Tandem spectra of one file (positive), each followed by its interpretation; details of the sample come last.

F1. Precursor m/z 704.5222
79.0545 5 C6H7+
81.0701 34 C6H9+
83.0857 12 C6H11+
85.1014 10 C6H13+
93.0699 6 C7H9+
95.0856 36 C7H11+
97.1013 8 C7H13+
107.0855 5 C8H11+
109.1013 19 C8H13+
112.9999 4 CH6O4P+
121.1013 5 C9H13+
123.1169 9 C9H15+
137.1326 4 C10H17+
169.0262 12 C4H10O5P+
239.2369 4 C16H31O+
575.5038 100 C37H67O4+
576.5073 50
577.5126 10
Result: [M+NH4]+ of C38H71O8P; a weak lead is CCCCCC=CCC=CCCCCCCCC(=O)OC(COC(=O)CCCCCCCCCCCCCCC)COP(=O)(O)OC or something close to it. Class: Glycerophospholipids. It comes off at 5.2 min.
Candidates for C38H71O8P [M+NH4]+, with the chance of each: CCCCCC=CCC=CCCCCCCCC(=O)OC(COC(=O)CCCCCCCCCCCCCCC)COP(=O)(O)OC (0.54); CCCCCC=CCC=CCCCCCCCC(=O)OCC(COP(=O)(O)OC)OC(=O)CCCCCCCCCCCCCCC (in silico) (0.04); CCCCCC=CCCCCCCCC(=O)OCC(COP(=O)(O)OC)OC(=O)CCCCCCCC=CCCCCCCCCC (0.03); not listed (0.39)

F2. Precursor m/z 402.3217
81.0709 33 C6H9+
93.0708 49 C7H9+
95.0857 87 C7H11+
97.1017 20 C7H13+
99.0814 58 C6H11O+
107.0864 30 C8H11+
109.1025 58
119.0866 19 C9H11+
121.1021 28 C9H13+
133.0650 77 C9H9O+
149.1344 20
151.1137 50
155.1091 50
195.1407 41
275.2041 40
293.2110 100
294.2165 19
307.2255 77 C19H31O3+
Result: Best ion formula, uncertain: C22H44NO5+. It comes off at 5.2 min.

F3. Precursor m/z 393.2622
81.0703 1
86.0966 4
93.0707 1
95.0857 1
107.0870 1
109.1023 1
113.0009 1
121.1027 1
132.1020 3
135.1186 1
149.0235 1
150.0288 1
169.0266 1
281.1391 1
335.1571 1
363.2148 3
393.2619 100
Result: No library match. No confident formula. Low-mass fragments fit 95.0857 C7H11+, 93.0707 C7H9+, 86.0966 C5H12N+, 81.0703 C6H9+. Commonly read as 86.0966 (leucine or isoleucine immonium), though other structures fit. It comes off at 5.2 min.

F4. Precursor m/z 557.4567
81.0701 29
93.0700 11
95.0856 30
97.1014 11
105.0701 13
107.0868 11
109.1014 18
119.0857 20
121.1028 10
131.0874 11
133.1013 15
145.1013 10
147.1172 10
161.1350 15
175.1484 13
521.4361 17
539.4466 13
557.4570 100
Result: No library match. No confident formula. Precursor loses H2O to 539.4466, 2 H2O to 521.4361. Low-mass fragments fit 147.1172 C11H15+, 145.1013 C11H13+, 133.1013 C10H13+, 119.0857 C9H11+, 109.1014 C8H13+, 105.0701 C8H9+, 97.1014 C7H13+, 95.0856 C7H11+, 93.0700 C7H9+, 81.0701 C6H9+. It comes off at 5.2 min.

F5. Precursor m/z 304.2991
81.0708 2
91.0543 44 C7H7+
92.0577 3
93.0705 1
95.0866 2
109.1025 1
113.0611 2
212.2375 24 C14H30N+
213.2406 5
304.2995 100 precursor
Result: [M]+ of C21H38N; probably Benzododecinium, CCCCCCCCCCCC[N+](C)(C)Cc1ccccc1 or a near isomer. Class: Benzene and substituted derivatives. It comes off at 5.2 min.
Candidates for C21H38N [M]+, with the chance of each: Benzododecinium, CCCCCCCCCCCC[N+](C)(C)Cc1ccccc1 (0.79); not listed (0.21)

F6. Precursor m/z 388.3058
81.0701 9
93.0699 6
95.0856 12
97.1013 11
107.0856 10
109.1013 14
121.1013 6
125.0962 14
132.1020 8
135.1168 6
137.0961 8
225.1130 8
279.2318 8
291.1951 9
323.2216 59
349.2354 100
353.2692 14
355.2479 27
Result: Ion C21H42NO5+, likely [M+NH4]+ of C21H38O5; structure open. Some main peaks are unassigned, so the spectrum may be mixed. It comes off at 5.2 min.

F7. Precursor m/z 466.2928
79.0545 3
81.0701 16 C6H9+
83.0857 7 C6H11+
93.0700 5 C7H9+
95.0856 16 C7H11+
97.1013 4 C7H13+
107.0856 4 C8H11+
109.1013 8 C8H13+
112.9999 16 CH6O4P+
121.1012 4 C9H13+
123.1169 4 C9H15+
133.1013 3
169.0262 28 C4H10O5P+
187.0367 3
263.2368 4 C18H31O+
337.2736 100 C21H37O3+
338.2770 29
339.2799 3
Result: [M+NH4]+ of C22H41O7P; a weak lead is CCCCCC=CCC=CCCCCCCCC(=O)OCC(O)COP(=O)(O)OC or something close to it. Class: Glycerophospholipids. It comes off at 5.2 min.
Candidates for C22H41O7P [M+NH4]+, with the chance of each: CCCCCC=CCC=CCCCCCCCC(=O)OCC(O)COP(=O)(O)OC (0.52); CCCCCC=CCC=CCCCCCCCC(=O)OC(CO)COP(=O)(O)OC (in silico) (0.04); not listed (0.44)

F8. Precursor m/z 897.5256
79.0545 4
81.0701 16 C6H9+
83.0857 6 C6H11+
93.0700 5 C7H9+
95.0856 16 C7H11+
97.1013 4 C7H13+
107.0856 4
109.1013 8 C8H13+
112.9999 26 CH6O4P+
121.1012 5 C9H13+
123.1169 4 C9H15+
133.1013 4
169.0262 49 C4H10O5P+
187.0367 4
245.2264 3
263.2368 7 C18H31O+
337.2737 100 C21H37O3+
338.2770 26
Result: Ion C44H83O14P2+, likely [2M+H]+ of C22H41O7P; structure open. Another ion of the same compound would help confirm this. It comes off at 5.3 min.

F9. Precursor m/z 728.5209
79.0545 13 C6H7+
81.0701 54 C6H9+
83.0857 10 C6H11+
91.0543 8 C7H7+
93.0700 21 C7H9+
95.0856 52 C7H11+
97.1012 9 C7H13+
107.0857 14 C8H11+
109.1013 26 C8H13+
121.1013 16 C9H13+
123.1169 13 C9H15+
133.1012 10 C10H13+
135.1169 10 C10H15+
169.0263 17 C4H10O5P+
184.0736 39 C5H15NO4P+
599.5039 100 C39H67O4+
600.5073 54
601.5184 46 C39H69O4+
Result: Best ion formula, uncertain: C40H75NO8P+. It comes off at 5.3 min.

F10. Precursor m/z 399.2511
81.0701 24 C6H9+
83.0857 27 C6H11+
95.0857 24 C7H11+
98.9853 11
101.0608 8 C5H9O2+
101.0963 28 C6H13O+ (*CCOCCCC)
107.0869 8
109.1014 22 C8H13+
119.0857 12 C9H11+
121.1023 11
123.1171 14 C9H15+
135.1185 11
143.0105 14 C2H8O5P+
149.1347 11
163.1506 10
199.0732 100 C6H16O5P+
240.1746 17
299.1613 32 C12H28O6P+ (*OP(=O)(OCCOCCCC)OCCOCCCC)
Result: [M+H]+ of C18H39O7P, probably Tri(butoxyethyl)phosphate, CCCCOCCOP(=O)(OCCOCCCC)OCCOCCCC. Class: Organic phosphoric acids and derivatives. It comes off at 5.3 min.
Candidates for C18H39O7P [M+H]+, with the chance of each: Tri(butoxyethyl)phosphate, CCCCOCCOP(=O)(OCCOCCCC)OCCOCCCC (0.82); not listed (0.18)

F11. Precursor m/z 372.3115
81.0701 39 C6H9+
95.0856 53 C7H11+
107.0858 13 C8H11+
109.1013 48 C8H13+
116.0708 14
119.0856 15 C9H11+
123.1170 30 C9H15+
125.0964 13 C8H13O+
137.0963 15 C9H13O+
137.1327 14 C10H17+
151.1119 21 C10H15O+
163.1119 19 C11H15O+
229.1993 17
247.2101 21
257.1899 25
275.2004 100
279.2319 63 C18H31O2+
307.2266 89
Result: Composition C21H42NO4+; not identified further. It comes off at 5.3 min.

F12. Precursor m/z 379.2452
81.0708 2 C6H9+
93.0708 1 C7H9+
95.0865 2 C7H11+
99.0817 2
109.0655 1 C7H9O+
109.1025 2
121.1026 1
163.1143 1
165.1277 6 C11H17O+
191.1436 2 C13H19O+
233.1020 1
289.2165 11 C19H29O2+
339.1913 16
340.1938 3
361.2400 1
361.2762 1
362.3481 1
379.2460 100 precursor
Result: Best ion formula, uncertain: C20H36NaO5+. This scan alone may not settle the call. It comes off at 5.3 min.

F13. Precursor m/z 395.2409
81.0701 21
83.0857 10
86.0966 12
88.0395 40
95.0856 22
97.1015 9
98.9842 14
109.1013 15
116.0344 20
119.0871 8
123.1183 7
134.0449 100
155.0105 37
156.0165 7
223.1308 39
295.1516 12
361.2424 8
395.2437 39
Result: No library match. No confident formula. Low-mass fragments fit 116.0344 C4H6NO3+, 109.1013 C8H13+, 97.1015 C7H13+, 95.0856 C7H11+, 88.0395 C3H6NO2+, 86.0966 C5H12N+, 83.0857 C6H11+, 81.0701 C6H9+. It comes off at 5.3 min.

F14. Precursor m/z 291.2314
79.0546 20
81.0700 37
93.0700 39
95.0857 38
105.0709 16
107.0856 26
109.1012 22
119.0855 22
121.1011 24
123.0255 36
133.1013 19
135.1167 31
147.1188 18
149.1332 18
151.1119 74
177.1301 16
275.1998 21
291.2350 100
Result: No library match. Formula candidates: C19H31O2+ (score 0.54, explains 75%). Assuming C19H31O2+: fragments: 275.1998 C18H27O2+, 151.1119 C10H15O+, 149.1332 C11H17+, 135.1167 C10H15+, 133.1013 C10H13+, 121.1011 C9H13+, 119.0855 C9H11+, 109.1012 C8H13+, 107.0856 C8H11+, 105.0709 C8H9+, 95.0857 C7H11+, 93.0700 C7H9+, 81.0700 C6H9+, 79.0546 C6H7+. It comes off at 5.3 min.

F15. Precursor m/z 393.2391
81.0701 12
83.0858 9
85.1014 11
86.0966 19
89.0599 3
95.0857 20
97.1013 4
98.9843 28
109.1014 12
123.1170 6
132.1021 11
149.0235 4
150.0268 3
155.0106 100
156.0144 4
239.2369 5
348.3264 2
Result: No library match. No confident formula. Low-mass fragments fit 123.1170 C9H15+, 109.1014 C8H13+, 95.0857 C7H11+, 86.0966 C5H12N+, 85.1014 C6H13+, 83.0858 C6H11+, 81.0701 C6H9+. Commonly read as 86.0966 (leucine or isoleucine immonium), though other structures fit. It comes off at 5.3 min.

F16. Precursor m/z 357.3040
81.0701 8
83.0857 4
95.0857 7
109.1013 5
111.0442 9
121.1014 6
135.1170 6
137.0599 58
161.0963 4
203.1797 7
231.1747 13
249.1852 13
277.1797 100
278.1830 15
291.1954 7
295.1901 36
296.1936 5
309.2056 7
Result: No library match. No confident formula. Low-mass fragments fit 135.1170 C10H15+, 121.1014 C9H13+, 109.1013 C8H13+, 95.0857 C7H11+, 81.0701 C6H9+. It comes off at 5.4 min.

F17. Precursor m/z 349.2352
81.0707 2 C6H9+
85.1021 2 C6H13+
89.0598 11
90.0550 4
93.0707 2 C7H9+
95.0865 2 C7H11+
109.1024 2
133.0862 4
147.0442 7
151.0987 2
195.1227 4
204.1054 2
227.1795 2 C17H23+
227.2009 35 C14H27O2+
228.2042 2
319.2314 2
333.2414 2
349.2352 100 precursor
Result: Best ion formula, uncertain: C19H34NaO4+. This scan alone may not settle the call. It comes off at 5.4 min.

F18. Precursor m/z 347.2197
89.0598 4
95.0863 1 C7H11+
133.0861 2
195.1231 2
209.1174 1 C12H17O3+
347.2198 100 precursor
Result: Ion C19H32NaO4+, likely [M+Na]+ of C19H32O4; structure open. It comes off at 5.4 min.
Candidates for C19H32O4 [M+Na]+, with the chance of each: 4-hydroxy-6-(14-hydroxytetradecyl)-pyran-2-one, O=c1cc(O)cc(CCCCCCCCCCCCCCO)o1 (0.09); TOFA, CCCCCCCCCCCCCCOc1ccc(C(=O)O)o1 (0.04); not listed (0.87)

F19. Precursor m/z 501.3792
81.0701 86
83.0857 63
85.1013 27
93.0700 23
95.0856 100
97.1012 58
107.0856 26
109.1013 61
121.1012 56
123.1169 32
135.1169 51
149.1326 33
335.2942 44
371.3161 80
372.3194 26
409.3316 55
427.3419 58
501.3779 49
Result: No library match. Formula candidates: C28H53O7+ (score 0.88, explains 89%); C29H49N4O3+ (score 0.10, explains 93%). The first would be C28H52O7 as [M+H]+. Assuming C28H53O7+: assigned ions: 427.3419 C25H47O5+, 409.3316 C25H45O4+, 371.3161 C22H43O4+, 335.2942 C22H39O2+, 149.1326 C11H17+, 135.1169 C10H15+, 123.1169 C9H15+, 121.1012 C9H13+, 109.1013 C8H13+, 107.0856 C8H11+, 97.1012 C7H13+, 95.0856 C7H11+, 93.0700 C7H9+, 85.1013 C6H13+, 83.0857 C6H11+, 81.0701 C6H9+. It comes off at 5.4 min.

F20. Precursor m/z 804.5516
81.0701 13 C6H9+
86.0965 43 C5H12N+
93.0700 4 C7H9+
95.0856 11 C7H11+
109.1012 5 C8H13+
121.1012 3
123.1169 3
146.9818 100 C2H5NaO4P+
184.0734 4
465.2374 3
599.5037 7
600.5077 3
621.4857 42
622.4887 20
623.4935 3
745.4783 21 C41H71NaO8P+
746.4819 12 C41H72NaO8P+•
804.5518 18 precursor
Result: Tentatively the lipid PC 36:4 (C44H80NO8P, [M+Na]+). It comes off at 5.4 min.

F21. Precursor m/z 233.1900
81.0706 1 C6H9+
88.0225 2
95.0865 1 C7H11+
110.0718 1
124.0871 4
135.1185 1
147.1181 1
166.0523 1
179.1099 2
217.1589 11 C15H21O+
218.1655 2 C15H22O+•
233.1902 100 precursor
Result: Best ion formula, uncertain: C16H25O+. It comes off at 5.4 min.
Candidates for C16H24O [M+H]+, with the chance of each: 1-(3,5-ditert-butylphenyl)ethanone, CC(=O)c1cc(C(C)(C)C)cc(C(C)(C)C)c1 (0.16); not listed (0.84)

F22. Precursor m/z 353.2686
81.0701 68 C6H9+
93.0700 37 C7H9+
95.0856 65 C7H11+
107.0856 36 C8H11+
109.1013 42 C8H13+
117.0547 41 C5H9O3+
121.1012 45 C9H13+
123.1169 26 C9H15+
131.0873 21
135.1169 37 C10H15+
149.1326 29 C11H17+
159.1172 20 C12H15+
163.1485 22 C12H19+
173.1328 26 C13H17+
243.2109 37 C18H27+
261.2212 100 C18H29O+
262.2248 28
353.2684 33 precursor
Result: Tentatively the lipid MG 18:3 (C21H36O4, [M+H]+). It comes off at 5.4 min.

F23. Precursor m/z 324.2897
79.0544 13 C6H7+
81.0701 63 C6H9+
83.0857 24 C6H11+
93.0700 22 C7H9+
95.0856 68 C7H11+
97.1013 19 C7H13+
107.0857 22 C8H11+
109.1013 41 C8H13+
121.1012 19 C9H13+
123.1184 18
125.0961 19 C8H13O+
133.1013 19 C10H13+
275.2001 15
293.2108 100
294.2152 14
306.2787 30 C20H36NO+
307.2681 19
324.2896 78 precursor
Result: Composition C20H38NO2+; not identified further. It comes off at 5.4 min.

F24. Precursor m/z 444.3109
81.0702 10 C6H9+
91.0553 6 C7H7+
95.0857 11 C7H11+
109.1013 8 C8H13+
113.0011 11
119.0495 8 C8H7O+
123.0440 10 C7H7O2+
136.0759 100 C8H10NO+
137.0794 9
147.0441 11 C9H7O2+
165.0548 61 C9H9O3+
166.0582 8
169.0262 32
170.0297 8
182.0814 95 C9H12NO3+
183.0851 12
314.2769 16
444.3093 8 precursor
Result: Tentatively the lipid FA 18:2 amide of tyrosine (C27H41NO4, [M+H]+). It comes off at 5.4 min.

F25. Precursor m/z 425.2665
81.0701 4 C6H9+
83.0857 3
85.1013 4 C6H13+
95.0856 6 C7H11+
109.1013 4
112.9999 38 CH6O4P+
169.0262 100 C4H10O5P+
170.0296 6
187.0367 2
224.0743 2
313.2732 36 C19H37O3+
314.2766 9
Result: [M+H]+ of C20H41O7P; a weak lead is CCCCCCCCCCCCCCCC(=O)OCC(O)COP(=O)(O)OC or something close to it. Class: Glycerophospholipids. It comes off at 5.5 min.
Candidates for C20H41O7P [M+H]+, with the chance of each: CCCCCCCCCCCCCCCC(=O)OCC(O)COP(=O)(O)OC (0.62); CCCCCCCCCCCCCCCC(=O)OC(CO)COP(=O)(O)OC (in silico) (0.05); not listed (0.33)

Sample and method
Organism or sample type: Zea mays
Acquired on: Q-Exactive
Preparation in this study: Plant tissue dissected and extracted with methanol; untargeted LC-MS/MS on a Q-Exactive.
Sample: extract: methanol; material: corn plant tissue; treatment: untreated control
Project: Corn-Bacillus Interaction V
